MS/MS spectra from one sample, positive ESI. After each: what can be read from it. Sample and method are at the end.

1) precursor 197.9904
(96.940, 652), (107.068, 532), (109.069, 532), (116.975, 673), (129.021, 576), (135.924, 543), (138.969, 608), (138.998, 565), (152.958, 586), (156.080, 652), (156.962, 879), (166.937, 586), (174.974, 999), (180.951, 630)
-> Likely inorganic or metal-containing ion. This scan alone may not settle the call. (p = 0.76). It comes off at 1.1 min.

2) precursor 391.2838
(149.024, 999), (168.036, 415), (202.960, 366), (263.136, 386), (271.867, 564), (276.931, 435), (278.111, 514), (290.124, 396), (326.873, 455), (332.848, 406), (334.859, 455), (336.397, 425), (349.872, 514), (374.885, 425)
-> Best ion formula, uncertain: C24H39O4+. This scan alone may not settle the call. Much of the strong signal is not assigned to this ion. It comes off at 1.8 min.

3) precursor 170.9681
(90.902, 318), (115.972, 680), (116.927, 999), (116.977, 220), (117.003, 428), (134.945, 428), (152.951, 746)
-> Likely inorganic or metal-containing ion. This scan alone may not settle the call. (p = 0.78). It comes off at 2.1 min.

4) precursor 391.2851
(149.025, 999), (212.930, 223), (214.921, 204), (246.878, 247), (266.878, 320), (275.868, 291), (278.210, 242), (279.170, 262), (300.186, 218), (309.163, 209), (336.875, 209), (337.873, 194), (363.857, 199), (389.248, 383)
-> Best ion formula, uncertain: C24H39O4+. Much of the strong signal is not assigned to this ion. It comes off at 5.0 min.

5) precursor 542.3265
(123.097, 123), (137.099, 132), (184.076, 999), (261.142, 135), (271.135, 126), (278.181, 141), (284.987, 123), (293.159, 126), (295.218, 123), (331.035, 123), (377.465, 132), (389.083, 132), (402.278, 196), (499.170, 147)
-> Best ion formula, uncertain: C28H49NO7P+. It comes off at 5.8 min.

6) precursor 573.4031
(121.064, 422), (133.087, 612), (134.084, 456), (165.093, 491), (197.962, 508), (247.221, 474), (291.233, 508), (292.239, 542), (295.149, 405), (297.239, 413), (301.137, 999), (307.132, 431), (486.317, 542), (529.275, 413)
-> Best ion formula, uncertain: C31H57O9+. Another ion of the same compound would help confirm this. It comes off at 7.1 min.

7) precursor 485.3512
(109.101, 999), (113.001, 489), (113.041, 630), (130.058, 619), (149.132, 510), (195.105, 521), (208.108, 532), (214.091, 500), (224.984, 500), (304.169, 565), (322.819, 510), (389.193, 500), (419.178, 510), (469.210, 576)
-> Best ion formula, uncertain: C27H49O7+. Another ion of the same compound would help confirm this. Much of the strong signal is not assigned to this ion. It comes off at 7.2 min.

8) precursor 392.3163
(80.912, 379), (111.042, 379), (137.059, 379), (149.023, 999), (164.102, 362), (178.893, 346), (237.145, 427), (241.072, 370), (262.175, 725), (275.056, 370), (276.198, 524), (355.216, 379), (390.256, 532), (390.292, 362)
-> Best ion formula, uncertain: C24H42NO3+. Much of the strong signal is not assigned to this ion. It comes off at 7.6 min.

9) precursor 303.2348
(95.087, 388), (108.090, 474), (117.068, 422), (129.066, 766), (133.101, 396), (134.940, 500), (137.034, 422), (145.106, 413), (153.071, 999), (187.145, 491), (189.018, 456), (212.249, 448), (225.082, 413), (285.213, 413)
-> Best ion formula, uncertain: C20H31O2+. This scan alone may not settle the call. Much of the strong signal is not assigned to this ion. It comes off at 7.6 min.

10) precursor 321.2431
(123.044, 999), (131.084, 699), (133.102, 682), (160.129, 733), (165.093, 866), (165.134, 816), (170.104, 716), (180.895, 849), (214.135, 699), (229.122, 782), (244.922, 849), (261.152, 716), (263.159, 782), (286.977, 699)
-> Best ion formula, uncertain: C20H33O3+. Much of the strong signal is not assigned to this ion. It comes off at 7.6 min.

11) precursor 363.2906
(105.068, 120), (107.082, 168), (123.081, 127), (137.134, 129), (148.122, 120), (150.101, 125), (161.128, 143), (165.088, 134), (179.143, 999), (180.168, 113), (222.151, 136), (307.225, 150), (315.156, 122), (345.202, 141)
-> Best ion formula, uncertain: C23H39O3+. It comes off at 8.2 min.

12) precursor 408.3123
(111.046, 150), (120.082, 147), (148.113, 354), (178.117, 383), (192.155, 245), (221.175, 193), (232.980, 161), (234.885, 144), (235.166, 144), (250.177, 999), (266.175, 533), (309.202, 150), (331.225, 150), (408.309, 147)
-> Best ion formula, uncertain: C24H42NO4+. This scan alone may not settle the call. It comes off at 8.3 min.

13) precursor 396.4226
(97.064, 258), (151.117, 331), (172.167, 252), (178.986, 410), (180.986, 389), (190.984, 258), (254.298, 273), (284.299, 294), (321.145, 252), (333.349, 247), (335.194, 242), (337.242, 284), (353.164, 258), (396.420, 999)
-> Best ion formula, uncertain: C26H54NO+. This spectrum alone may not be enough to confirm it. Much of the strong signal is not assigned to this ion. It comes off at 10.5 min.

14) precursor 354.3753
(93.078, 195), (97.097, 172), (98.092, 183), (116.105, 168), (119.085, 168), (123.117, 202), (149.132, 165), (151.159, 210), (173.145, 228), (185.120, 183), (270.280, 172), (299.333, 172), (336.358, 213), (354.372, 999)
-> Best ion formula, uncertain: C23H48NO+. This spectrum alone may not be enough to confirm it. Much of the strong signal is not assigned to this ion. It comes off at 10.7 min.

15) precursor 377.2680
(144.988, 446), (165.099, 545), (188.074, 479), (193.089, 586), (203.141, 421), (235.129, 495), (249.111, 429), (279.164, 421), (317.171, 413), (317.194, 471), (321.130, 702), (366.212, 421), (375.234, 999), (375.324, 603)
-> Best ion formula, uncertain: C23H37O4+. Much of the strong signal is not assigned to this ion. It comes off at 11.1 min.

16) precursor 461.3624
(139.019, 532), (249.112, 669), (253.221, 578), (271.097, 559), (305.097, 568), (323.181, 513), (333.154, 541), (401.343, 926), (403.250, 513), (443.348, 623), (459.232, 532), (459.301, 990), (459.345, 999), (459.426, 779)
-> Best ion formula, uncertain: C29H49O4+. Much of the strong signal is not assigned to this ion. It comes off at 12.2 min.

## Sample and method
Listed for the study as a whole: Acropora, Porites
Instrument: maXis
This injection: transect sample: E; method: maXis qTOF positive mode; setting: Malden island; material: coral or algae tissue disc; extract: 70% methanol
Study: Southern Line Islands Coral Interactions metabolome
Accession: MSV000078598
